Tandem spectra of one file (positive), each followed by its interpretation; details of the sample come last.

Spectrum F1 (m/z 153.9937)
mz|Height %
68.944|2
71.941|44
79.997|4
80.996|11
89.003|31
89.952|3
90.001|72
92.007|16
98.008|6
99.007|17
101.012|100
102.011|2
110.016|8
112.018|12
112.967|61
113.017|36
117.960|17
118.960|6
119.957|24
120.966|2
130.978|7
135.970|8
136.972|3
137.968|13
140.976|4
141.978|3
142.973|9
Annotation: Likely iron adduct ion: FeC3H6N4+. This scan alone may not settle the call. RT 841 s.

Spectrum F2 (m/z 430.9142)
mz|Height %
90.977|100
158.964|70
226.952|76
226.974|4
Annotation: Likely salt cluster ion: C6H6O12Na7+. RT 835 s.

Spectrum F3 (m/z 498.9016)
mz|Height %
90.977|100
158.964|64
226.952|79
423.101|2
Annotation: Likely salt cluster ion: C7H3O10F6Na6+. RT 836 s.

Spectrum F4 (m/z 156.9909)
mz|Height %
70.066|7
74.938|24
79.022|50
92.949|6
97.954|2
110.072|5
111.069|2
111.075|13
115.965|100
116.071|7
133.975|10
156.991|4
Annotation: Likely inorganic or metal-containing ion. RT 841 s.

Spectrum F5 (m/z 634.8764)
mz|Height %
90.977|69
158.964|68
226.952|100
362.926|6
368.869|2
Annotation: Likely inorganic or metal-containing ion. RT 837 s.

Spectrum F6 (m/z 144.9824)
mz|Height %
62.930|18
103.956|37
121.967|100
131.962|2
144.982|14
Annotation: Likely inorganic or metal-containing ion. RT 692 s.

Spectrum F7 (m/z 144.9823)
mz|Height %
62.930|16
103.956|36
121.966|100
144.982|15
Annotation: Likely inorganic or metal-containing ion. RT 810 s.

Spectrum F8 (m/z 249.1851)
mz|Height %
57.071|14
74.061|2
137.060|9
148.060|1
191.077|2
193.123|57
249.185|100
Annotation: [M+H]+ of C16H24O2, probably 3',5'-Bis(tert-butyl)-4'-hydroxyacetophenone, CC(=O)c1cc(C(C)(C)C)c(O)c(C(C)(C)C)c1. RT 663 s.
Annotated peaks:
  57.071: C4H9+
  137.060: C8H9O2+
  193.123: C12H17O2+
  249.185: precursor
Ranked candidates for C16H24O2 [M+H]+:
  3',5'-Bis(tert-butyl)-4'-hydroxyacetophenone, CC(=O)c1cc(C(C)(C)C)c(O)c(C(C)(C)C)c1 0.76
  1-(3,5-ditert-butyl-2-hydroxyphenyl)ethanone, CC(=O)c1cc(C(C)(C)C)cc(C(C)(C)C)c1O 0.03
  7-tert-butyl-2,2,8-trimethyl-3,4-dihydrochromen-6-ol, Cc1c2c(cc(O)c1C(C)(C)C)CCC(C)(C)O2 0.03
  not listed 0.18

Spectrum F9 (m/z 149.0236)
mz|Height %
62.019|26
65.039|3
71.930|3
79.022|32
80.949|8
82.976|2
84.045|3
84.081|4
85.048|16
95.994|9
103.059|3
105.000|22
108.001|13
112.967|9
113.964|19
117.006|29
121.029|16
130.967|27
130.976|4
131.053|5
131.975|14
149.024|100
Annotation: Precursor loses CO to 121.029. By mass alone: 84.045 C4H6NO+, 65.039 C5H5+. RT 679 s.

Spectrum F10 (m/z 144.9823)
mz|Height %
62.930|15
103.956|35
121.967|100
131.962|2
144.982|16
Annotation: Likely inorganic or metal-containing ion. RT 749 s.

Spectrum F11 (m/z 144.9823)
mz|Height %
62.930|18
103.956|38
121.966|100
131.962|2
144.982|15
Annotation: Likely inorganic or metal-containing ion. RT 779 s.

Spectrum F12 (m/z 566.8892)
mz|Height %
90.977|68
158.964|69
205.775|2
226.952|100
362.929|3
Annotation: Likely inorganic or metal-containing ion. RT 836 s.

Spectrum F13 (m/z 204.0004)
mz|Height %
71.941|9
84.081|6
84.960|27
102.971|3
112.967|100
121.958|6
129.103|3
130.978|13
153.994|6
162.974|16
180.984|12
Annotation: Likely inorganic or metal-containing ion. RT 841 s.

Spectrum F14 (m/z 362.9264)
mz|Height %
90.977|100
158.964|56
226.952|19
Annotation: Likely inorganic or metal-containing ion. RT 836 s.

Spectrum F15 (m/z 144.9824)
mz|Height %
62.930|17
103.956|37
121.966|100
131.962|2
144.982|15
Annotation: Likely inorganic or metal-containing ion. RT 723 s.

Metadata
Sample origin: Bacteroides thetaiotaomicron
Mass spectrometer: Q Exactive
Run details: time: 6 h; method: C18 reverse phase, positive ESI, Q Exactive; strain: VPI-5482; extract: methanol-water 1:1; treatment: no chemical mixture (control)
Study: Human Gut Bacteria Pilot Biotransformation.
Tags: biotransformation, hamburger
